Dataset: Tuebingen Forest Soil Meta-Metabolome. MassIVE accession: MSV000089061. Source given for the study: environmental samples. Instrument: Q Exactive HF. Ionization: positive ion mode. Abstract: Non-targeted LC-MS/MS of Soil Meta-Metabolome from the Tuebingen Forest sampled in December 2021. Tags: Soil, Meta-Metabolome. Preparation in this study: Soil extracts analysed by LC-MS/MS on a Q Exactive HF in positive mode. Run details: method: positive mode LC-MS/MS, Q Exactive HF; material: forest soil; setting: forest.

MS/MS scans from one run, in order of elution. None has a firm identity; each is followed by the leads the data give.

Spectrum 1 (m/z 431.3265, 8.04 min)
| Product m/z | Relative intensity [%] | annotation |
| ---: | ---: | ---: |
| 57.071 | 14 | C4H9+ |
| 60.045 | 5 | C2H6NO+ |
| 69.070 | 6 | C5H9+ |
| 74.097 | 100 | C4H12N+ |
| 81.070 | 11 | C6H9+ |
| 93.070 | 10 | C7H9+ |
| 95.086 | 11 | C7H11+ |
| 105.070 | 5 | C8H9+ |
| 107.086 | 9 | C8H11+ |
| 109.065 | 5 | C7H9O+ |
| 109.101 | 10 | C8H13+ |
| 119.086 | 7 | C9H11+ |
| 121.101 | 11 |  |
| 123.080 | 5 | C8H11O+ |
| 123.117 | 5 |  |
| 131.085 | 5 |  |
| 133.101 | 10 |  |
| 135.117 | 5 |  |
| 145.101 | 5 |  |
| 147.117 | 5 |  |
| 153.091 | 5 | C9H13O2+ |
| 155.086 | 6 | C12H11+ |
| 159.117 | 10 |  |
| 171.116 | 6 |  |
| 173.132 | 10 |  |
| 197.132 | 6 | C15H17+ |
| 211.148 | 16 | C16H19+ |
| 216.066 | 7 | C12H10NO3+ |
| 248.055 | 19 |  |
| 253.195 | 50 | C19H25+ loss of C7H18N2O3 |
| 254.198 | 10 |  |
| 279.065 | 11 |  |
| 279.102 | 28 |  |
| 299.200 | 37 | C20H27O2+ loss of C6H16N2O |
| 300.204 | 9 |  |
| 414.205 | 6 |  |
Which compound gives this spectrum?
Ion formula probably C26H43N2O3+.

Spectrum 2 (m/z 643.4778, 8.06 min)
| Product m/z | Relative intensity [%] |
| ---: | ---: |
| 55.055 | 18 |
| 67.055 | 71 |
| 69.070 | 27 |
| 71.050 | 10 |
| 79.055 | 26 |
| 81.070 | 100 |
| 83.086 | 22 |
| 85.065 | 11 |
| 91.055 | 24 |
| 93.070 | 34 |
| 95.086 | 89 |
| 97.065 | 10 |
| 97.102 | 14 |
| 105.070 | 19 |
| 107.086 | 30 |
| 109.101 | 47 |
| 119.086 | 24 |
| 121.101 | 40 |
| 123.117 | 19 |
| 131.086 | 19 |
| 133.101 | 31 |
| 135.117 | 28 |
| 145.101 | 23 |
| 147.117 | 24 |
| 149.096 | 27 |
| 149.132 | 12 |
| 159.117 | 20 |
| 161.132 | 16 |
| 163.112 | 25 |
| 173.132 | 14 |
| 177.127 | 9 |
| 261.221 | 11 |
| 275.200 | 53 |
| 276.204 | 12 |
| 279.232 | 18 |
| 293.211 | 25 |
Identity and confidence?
Low-mass fragments fit 163.112 C11H15O+, 161.132 C12H17+, 149.132 C11H17+, 119.086 C9H11+, 109.101 C8H13+, 107.086 C8H11+, 105.070 C8H9+, 97.102 C7H13+, 97.065 C6H9O+, 95.086 C7H11+, 93.070 C7H9+, 91.055 C7H7+, 85.065 C5H9O+, 83.086 C6H11+, 81.070 C6H9+, 79.055 C6H7+. Formula: undetermined. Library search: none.

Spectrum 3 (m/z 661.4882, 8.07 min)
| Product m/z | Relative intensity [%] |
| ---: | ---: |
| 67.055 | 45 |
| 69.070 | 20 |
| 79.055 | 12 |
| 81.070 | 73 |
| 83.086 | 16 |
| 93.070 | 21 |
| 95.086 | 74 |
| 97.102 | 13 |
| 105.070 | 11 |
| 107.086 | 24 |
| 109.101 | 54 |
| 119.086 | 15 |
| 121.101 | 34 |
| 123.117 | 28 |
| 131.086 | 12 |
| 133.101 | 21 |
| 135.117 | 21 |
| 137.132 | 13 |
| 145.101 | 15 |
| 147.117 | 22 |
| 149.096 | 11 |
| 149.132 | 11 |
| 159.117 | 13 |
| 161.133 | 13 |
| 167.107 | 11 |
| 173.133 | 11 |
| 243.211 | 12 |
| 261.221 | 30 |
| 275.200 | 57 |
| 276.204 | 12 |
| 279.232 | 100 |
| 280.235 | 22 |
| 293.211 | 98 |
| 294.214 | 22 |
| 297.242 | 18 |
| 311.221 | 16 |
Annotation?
Tentative formulas, best first: C36H69O10+ (83% of fragment height). If right, neutral C36H68O10, [M+H]+. Under C36H69O10+: peaks explained: 297.242 C18H33O3+, 293.211 C18H29O3+, 279.232 C18H31O2+, 275.200 C18H27O2+, 261.221 C18H29O+, 243.211 C18H27+, 167.107 C10H15O2+, 161.133 C12H17+, 149.132 C11H17+, 137.132 C10H17+, 119.086 C9H11+, 109.101 C8H13+, 107.086 C8H11+, 105.070 C8H9+, 97.102 C7H13+, 95.086 C7H11+, 93.070 C7H9+, 83.086 C6H11+, 81.070 C6H9+, 79.055 C6H7+, 69.070 C5H9+, 67.055 C5H7+. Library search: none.

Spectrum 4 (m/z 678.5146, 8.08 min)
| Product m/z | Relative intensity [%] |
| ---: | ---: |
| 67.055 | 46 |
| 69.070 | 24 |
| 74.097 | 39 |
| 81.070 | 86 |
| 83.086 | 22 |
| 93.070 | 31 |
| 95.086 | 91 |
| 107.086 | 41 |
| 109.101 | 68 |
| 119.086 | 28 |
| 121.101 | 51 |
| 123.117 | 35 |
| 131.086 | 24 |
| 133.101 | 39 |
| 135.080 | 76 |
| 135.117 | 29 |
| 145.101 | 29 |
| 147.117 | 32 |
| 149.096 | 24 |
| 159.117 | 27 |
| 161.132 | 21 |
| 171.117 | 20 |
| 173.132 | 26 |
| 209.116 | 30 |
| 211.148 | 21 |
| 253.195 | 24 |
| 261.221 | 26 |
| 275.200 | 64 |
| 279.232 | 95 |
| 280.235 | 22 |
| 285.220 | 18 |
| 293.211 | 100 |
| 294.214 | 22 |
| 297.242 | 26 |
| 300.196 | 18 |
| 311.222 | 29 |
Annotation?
Tentative formulas, best first: C36H72NO10+ (91% of fragment height). Under C36H72NO10+: peaks explained: 311.222 C18H31O4+, 300.196 C19H26NO2+, 297.242 C18H33O3+, 293.211 C18H29O3+, 279.232 C18H31O2+, 275.200 C18H27O2+, 261.221 C18H29O+, 253.195 C19H25+, 211.148 C16H19+, 161.132 C12H17+, 135.080 C9H11O+, 119.086 C9H11+, 109.101 C8H13+, 107.086 C8H11+, 95.086 C7H11+, 93.070 C7H9+, 83.086 C6H11+, 81.070 C6H9+, 69.070 C5H9+, 67.055 C5H7+. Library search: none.

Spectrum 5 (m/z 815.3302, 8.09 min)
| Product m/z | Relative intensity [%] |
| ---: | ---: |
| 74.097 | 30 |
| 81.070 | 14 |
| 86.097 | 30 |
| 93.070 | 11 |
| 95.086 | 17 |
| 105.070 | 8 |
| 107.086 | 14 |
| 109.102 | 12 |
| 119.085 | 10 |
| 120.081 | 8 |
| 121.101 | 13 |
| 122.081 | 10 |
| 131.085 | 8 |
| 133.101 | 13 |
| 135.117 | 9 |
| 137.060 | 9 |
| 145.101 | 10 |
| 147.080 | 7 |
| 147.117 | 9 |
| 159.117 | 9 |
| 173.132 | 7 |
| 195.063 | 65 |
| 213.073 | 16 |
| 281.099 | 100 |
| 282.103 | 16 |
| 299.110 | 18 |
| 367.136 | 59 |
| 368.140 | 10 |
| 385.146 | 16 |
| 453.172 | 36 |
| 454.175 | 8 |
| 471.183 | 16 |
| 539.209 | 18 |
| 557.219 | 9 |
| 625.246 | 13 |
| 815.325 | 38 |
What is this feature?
Low-mass fragments fit 137.060 C8H9O2+, 122.081 C4H12NO3+, 120.081 C8H10N+, 119.085 C9H11+, 109.102 C8H13+, 107.086 C8H11+, 105.070 C8H9+, 95.086 C7H11+, 93.070 C7H9+, 86.097 C5H12N+, 81.070 C6H9+. Formula: undetermined. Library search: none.

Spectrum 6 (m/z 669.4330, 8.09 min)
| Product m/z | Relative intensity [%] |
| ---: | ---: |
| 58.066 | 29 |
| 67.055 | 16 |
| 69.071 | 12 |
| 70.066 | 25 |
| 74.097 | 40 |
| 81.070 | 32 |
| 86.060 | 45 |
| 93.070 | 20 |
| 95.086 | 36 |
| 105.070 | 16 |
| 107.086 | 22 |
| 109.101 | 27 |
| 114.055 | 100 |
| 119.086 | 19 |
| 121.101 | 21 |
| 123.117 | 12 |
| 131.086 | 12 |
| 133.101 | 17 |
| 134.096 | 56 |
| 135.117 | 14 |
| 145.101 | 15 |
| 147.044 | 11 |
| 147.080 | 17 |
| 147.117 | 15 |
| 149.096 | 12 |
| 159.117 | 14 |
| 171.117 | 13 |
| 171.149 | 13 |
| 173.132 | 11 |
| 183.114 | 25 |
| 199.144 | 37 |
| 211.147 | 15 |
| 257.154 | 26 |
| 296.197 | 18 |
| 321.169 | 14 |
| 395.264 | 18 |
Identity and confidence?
Low-mass fragments fit 134.096 C9H12N+, 119.086 C9H11+, 114.055 C5H8NO2+, 109.101 C8H13+, 107.086 C8H11+, 105.070 C8H9+, 95.086 C7H11+, 93.070 C7H9+, 86.060 C4H8NO+, 81.070 C6H9+, 74.097 C4H12N+. Formula: undetermined. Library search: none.

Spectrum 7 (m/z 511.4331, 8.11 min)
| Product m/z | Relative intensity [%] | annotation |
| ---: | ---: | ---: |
| 57.071 | 9 | C4H9+ |
| 59.050 | 12 | C3H7O+ |
| 67.055 | 8 | C5H7+ |
| 69.070 | 11 | C5H9+ |
| 74.097 | 39 |  |
| 81.070 | 17 | C6H9+ |
| 83.086 | 7 | C6H11+ |
| 93.070 | 14 | C7H9+ |
| 95.086 | 21 | C7H11+ |
| 105.070 | 9 | C8H9+ |
| 107.086 | 19 | C8H11+ |
| 109.065 | 6 | C7H9O+ |
| 109.102 | 17 | C8H13+ |
| 119.086 | 13 | C9H11+ |
| 121.101 | 16 |  |
| 123.081 | 6 | C8H11O+ |
| 123.117 | 8 |  |
| 131.086 | 7 |  |
| 133.101 | 13 |  |
| 135.081 | 6 | C9H11O+ |
| 135.117 | 10 |  |
| 145.101 | 12 |  |
| 147.080 | 7 |  |
| 147.117 | 11 |  |
| 149.096 | 7 |  |
| 157.101 | 8 |  |
| 159.116 | 11 |  |
| 161.096 | 7 |  |
| 161.132 | 8 | C12H17+ |
| 171.117 | 8 |  |
| 173.133 | 9 |  |
| 187.111 | 5 |  |
| 191.180 | 7 | C14H23+ |
| 197.133 | 5 |  |
| 199.148 | 5 |  |
| 511.432 | 100 | C29H60NaO5+ precursor |
Which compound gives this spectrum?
Ion C29H60NaO5+, likely [M+Na]+ of C29H60O5; structure open. This ion alone may not settle the call.

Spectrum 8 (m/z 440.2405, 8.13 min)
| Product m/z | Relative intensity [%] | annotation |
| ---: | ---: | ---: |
| 55.055 | 26 | C4H7+ |
| 57.071 | 29 | C4H9+ |
| 59.050 | 45 | C3H7O+ |
| 67.055 | 24 | C5H7+ |
| 69.071 | 50 | C5H9+ |
| 74.097 | 100 | C4H12N+ |
| 81.070 | 78 | C6H9+ |
| 83.086 | 37 | C6H11+ |
| 93.070 | 43 | C7H9+ |
| 95.086 | 97 | C7H11+ |
| 97.102 | 21 | C7H13+ |
| 105.070 | 30 | C8H9+ |
| 107.086 | 82 | C8H11+ |
| 109.101 | 76 | C8H13+ |
| 119.086 | 48 | C9H11+ |
| 121.101 | 93 |  |
| 123.117 | 54 |  |
| 131.086 | 72 |  |
| 133.101 | 93 |  |
| 135.117 | 39 |  |
| 143.086 | 23 | C11H11+ |
| 145.101 | 42 |  |
| 147.117 | 40 |  |
| 149.133 | 26 | C11H17+ |
| 157.101 | 56 |  |
| 159.117 | 48 |  |
| 161.132 | 29 | C12H17+ |
| 171.117 | 51 |  |
| 173.132 | 39 |  |
| 183.117 | 26 | C14H15+ |
| 185.133 | 37 | C14H17+ |
| 195.117 | 36 | C15H15+ |
| 197.132 | 21 | C15H17+ |
| 381.203 | 100 | C22H30NaO4+ loss of C2H5NO |
| 382.206 | 27 |  |
| 415.201 | 24 |  |
Identity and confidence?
Ion formula probably C24H35NNaO5+. This ion alone may not settle the call.

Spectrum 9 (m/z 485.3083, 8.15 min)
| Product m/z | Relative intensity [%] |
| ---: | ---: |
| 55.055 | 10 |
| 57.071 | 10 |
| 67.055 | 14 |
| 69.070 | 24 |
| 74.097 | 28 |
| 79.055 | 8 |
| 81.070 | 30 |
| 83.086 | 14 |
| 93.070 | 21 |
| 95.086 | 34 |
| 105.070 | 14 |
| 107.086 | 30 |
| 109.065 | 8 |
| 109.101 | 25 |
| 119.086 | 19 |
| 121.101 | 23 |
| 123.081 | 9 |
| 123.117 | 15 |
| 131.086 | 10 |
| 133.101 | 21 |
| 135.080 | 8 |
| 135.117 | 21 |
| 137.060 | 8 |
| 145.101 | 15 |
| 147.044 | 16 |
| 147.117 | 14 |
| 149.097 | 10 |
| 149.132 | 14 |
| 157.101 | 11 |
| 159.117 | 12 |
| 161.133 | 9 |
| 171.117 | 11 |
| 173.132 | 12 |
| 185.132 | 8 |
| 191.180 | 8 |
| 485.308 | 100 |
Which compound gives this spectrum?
Low-mass fragments fit 161.133 C12H17+, 149.132 C11H17+, 135.080 C9H11O+, 123.081 C8H11O+, 119.086 C9H11+, 109.101 C8H13+, 109.065 C7H9O+, 107.086 C8H11+, 105.070 C8H9+, 95.086 C7H11+, 93.070 C7H9+, 83.086 C6H11+, 81.070 C6H9+, 79.055 C6H7+, 74.097 C4H12N+. Formula: undetermined. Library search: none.

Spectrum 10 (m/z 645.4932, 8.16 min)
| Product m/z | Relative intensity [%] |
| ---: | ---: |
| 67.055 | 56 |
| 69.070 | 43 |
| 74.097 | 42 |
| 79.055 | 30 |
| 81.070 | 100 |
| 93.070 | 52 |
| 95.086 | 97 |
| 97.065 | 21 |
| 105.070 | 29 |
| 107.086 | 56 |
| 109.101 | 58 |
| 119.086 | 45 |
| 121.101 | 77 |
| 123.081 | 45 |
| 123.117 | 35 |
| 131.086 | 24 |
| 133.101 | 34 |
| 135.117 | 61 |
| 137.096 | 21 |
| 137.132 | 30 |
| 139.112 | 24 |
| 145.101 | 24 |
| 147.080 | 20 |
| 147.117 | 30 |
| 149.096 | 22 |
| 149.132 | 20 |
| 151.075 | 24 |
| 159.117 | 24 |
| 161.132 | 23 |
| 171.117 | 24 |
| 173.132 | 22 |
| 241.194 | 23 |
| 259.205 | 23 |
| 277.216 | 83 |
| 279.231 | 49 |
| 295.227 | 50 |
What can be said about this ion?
Low-mass fragments fit 161.132 C12H17+, 149.132 C11H17+, 139.112 C9H15O+, 137.132 C10H17+, 137.096 C9H13O+, 123.081 C8H11O+, 119.086 C9H11+, 109.101 C8H13+, 107.086 C8H11+, 105.070 C8H9+, 97.065 C6H9O+, 95.086 C7H11+, 93.070 C7H9+, 81.070 C6H9+, 79.055 C6H7+, 74.097 C4H12N+. Formula: undetermined. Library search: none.

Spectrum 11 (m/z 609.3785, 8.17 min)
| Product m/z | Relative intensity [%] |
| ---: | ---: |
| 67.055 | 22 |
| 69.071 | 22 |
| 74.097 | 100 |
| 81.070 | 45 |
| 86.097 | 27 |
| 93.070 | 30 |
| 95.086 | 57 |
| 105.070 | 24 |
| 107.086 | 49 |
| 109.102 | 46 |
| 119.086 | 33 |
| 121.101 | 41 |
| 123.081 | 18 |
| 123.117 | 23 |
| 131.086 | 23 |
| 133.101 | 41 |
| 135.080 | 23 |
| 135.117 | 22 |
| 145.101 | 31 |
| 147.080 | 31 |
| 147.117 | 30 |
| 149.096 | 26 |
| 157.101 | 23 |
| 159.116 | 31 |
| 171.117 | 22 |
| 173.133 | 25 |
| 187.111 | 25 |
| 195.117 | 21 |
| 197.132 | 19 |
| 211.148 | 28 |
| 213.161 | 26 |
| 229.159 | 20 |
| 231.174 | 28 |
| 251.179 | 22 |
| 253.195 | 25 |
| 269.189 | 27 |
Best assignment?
Low-mass fragments fit 135.080 C9H11O+, 123.081 C8H11O+, 119.086 C9H11+, 109.102 C8H13+, 107.086 C8H11+, 105.070 C8H9+, 95.086 C7H11+, 93.070 C7H9+, 86.097 C5H12N+, 81.070 C6H9+, 74.097 C4H12N+, 67.055 C5H7+. Formula: undetermined. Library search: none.

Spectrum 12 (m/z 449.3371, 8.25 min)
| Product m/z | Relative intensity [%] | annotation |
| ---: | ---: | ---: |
| 57.071 | 13 | C4H9+ |
| 67.055 | 4 | C5H7+ |
| 69.071 | 6 | C5H9+ |
| 74.097 | 100 | C4H12N+ |
| 81.070 | 11 | C6H9+ |
| 93.070 | 9 | C7H9+ |
| 95.086 | 15 | C7H11+ |
| 105.070 | 8 | C8H9+ |
| 107.086 | 14 | C8H11+ |
| 109.102 | 14 | C8H13+ |
| 119.086 | 16 | C9H11+ |
| 121.065 | 8 | C8H9O+ |
| 121.101 | 10 |  |
| 123.117 | 6 |  |
| 131.086 | 5 |  |
| 133.101 | 12 |  |
| 135.080 | 4 | C9H11O+ |
| 135.117 | 7 |  |
| 145.101 | 6 |  |
| 147.081 | 4 |  |
| 147.117 | 8 |  |
| 149.096 | 5 |  |
| 157.101 | 4 |  |
| 159.117 | 8 |  |
| 171.117 | 7 |  |
| 173.132 | 5 |  |
| 176.106 | 7 |  |
| 185.132 | 4 | C14H17+ |
| 187.112 | 4 | C13H15O+ |
| 190.123 | 21 | C12H16NO+ |
| 197.132 | 5 | C15H17+ |
| 322.215 | 6 |  |
| 340.227 | 23 |  |
| 341.231 | 7 |  |
| 358.237 | 22 |  |
| 359.241 | 5 |  |
Best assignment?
Ion formula probably C26H45N2O4+. This ion alone may not settle the call.

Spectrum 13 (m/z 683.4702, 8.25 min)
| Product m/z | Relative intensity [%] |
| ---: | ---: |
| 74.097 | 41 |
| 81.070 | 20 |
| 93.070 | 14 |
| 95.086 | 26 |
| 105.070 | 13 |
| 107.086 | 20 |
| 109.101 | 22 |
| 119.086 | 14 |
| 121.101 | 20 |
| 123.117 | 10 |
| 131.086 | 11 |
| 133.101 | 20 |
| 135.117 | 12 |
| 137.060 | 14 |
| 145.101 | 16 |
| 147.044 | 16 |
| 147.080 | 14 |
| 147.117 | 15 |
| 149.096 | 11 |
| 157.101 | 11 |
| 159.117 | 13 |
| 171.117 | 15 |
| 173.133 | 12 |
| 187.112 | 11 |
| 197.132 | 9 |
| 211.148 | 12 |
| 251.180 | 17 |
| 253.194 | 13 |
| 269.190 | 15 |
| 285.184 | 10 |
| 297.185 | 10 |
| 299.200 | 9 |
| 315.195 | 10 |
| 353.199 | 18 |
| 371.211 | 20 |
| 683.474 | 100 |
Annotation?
Low-mass fragments fit 119.086 C9H11+, 109.101 C8H13+, 107.086 C8H11+, 105.070 C8H9+, 95.086 C7H11+, 93.070 C7H9+, 81.070 C6H9+, 74.097 C4H12N+. Formula: undetermined. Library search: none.

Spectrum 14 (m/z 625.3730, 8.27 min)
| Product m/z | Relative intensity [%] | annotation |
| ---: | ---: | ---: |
| 67.055 | 10 | C5H7+ |
| 74.097 | 22 |  |
| 81.070 | 20 | C6H9+ |
| 93.070 | 13 | C7H9+ |
| 95.086 | 23 | C7H11+ |
| 107.086 | 21 | C8H11+ |
| 109.101 | 22 | C8H13+ |
| 119.086 | 11 | C9H11+ |
| 121.101 | 17 |  |
| 123.117 | 11 |  |
| 131.086 | 10 |  |
| 133.101 | 16 |  |
| 135.117 | 13 |  |
| 143.086 | 10 | C11H11+ |
| 145.065 | 17 | C10H9O+ |
| 145.101 | 11 |  |
| 147.080 | 17 |  |
| 147.117 | 13 |  |
| 149.096 | 23 |  |
| 155.085 | 11 | C12H11+ |
| 159.117 | 14 |  |
| 163.075 | 13 | C10H11O2+ |
| 171.080 | 100 | C12H11O+ |
| 172.084 | 13 |  |
| 189.127 | 14 | C13H17O+ |
| 197.132 | 10 | C15H17+ |
| 199.148 | 15 | C15H19+ |
| 211.148 | 14 | C16H19+ |
| 217.159 | 10 | C15H21O+ |
| 227.143 | 60 | C16H19O+ |
| 228.146 | 12 |  |
| 245.154 | 32 | C16H21O2+ |
| 253.195 | 20 | C19H25+ |
| 271.206 | 10 | C19H27O+ |
| 317.211 | 21 | C20H29O3+ |
| 625.364 | 11 |  |
What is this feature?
Ion formula probably C37H53O8+.

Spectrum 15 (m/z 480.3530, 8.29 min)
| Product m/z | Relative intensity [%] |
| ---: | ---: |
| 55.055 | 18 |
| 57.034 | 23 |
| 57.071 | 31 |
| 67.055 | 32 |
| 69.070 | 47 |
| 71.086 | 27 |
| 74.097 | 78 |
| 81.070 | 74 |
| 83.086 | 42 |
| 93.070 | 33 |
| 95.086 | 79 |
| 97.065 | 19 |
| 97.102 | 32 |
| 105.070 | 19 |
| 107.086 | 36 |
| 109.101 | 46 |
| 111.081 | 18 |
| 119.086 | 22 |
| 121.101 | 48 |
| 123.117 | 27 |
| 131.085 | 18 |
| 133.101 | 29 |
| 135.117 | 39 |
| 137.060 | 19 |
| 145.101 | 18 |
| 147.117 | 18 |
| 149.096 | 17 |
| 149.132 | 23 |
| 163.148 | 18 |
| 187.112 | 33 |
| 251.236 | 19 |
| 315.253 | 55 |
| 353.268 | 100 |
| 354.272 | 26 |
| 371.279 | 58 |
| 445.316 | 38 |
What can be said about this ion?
Neutral losses: H2O + NH3 to 445.316. Tentative formulas, best first: C24H50NO8+ (91% of fragment height). Under C24H50NO8+: fragments: 445.316 C24H45O7+, 371.279 C21H39O5+, 353.268 C21H37O4+, 315.253 C18H35O4+, 251.236 C17H31O+, 187.112 C13H15O+, 163.148 C12H19+, 149.132 C11H17+, 137.060 C8H9O2+, 119.086 C9H11+, 111.081 C7H11O+, 109.101 C8H13+, 107.086 C8H11+, 105.070 C8H9+, 97.102 C7H13+, 97.065 C6H9O+, 95.086 C7H11+, 93.070 C7H9+, 83.086 C6H11+, 81.070 C6H9+, 71.086 C5H11+, 69.070 C5H9+, 67.055 C5H7+, 57.071 C4H9+, 57.034 C3H5O+, 55.055 C4H7+. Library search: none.
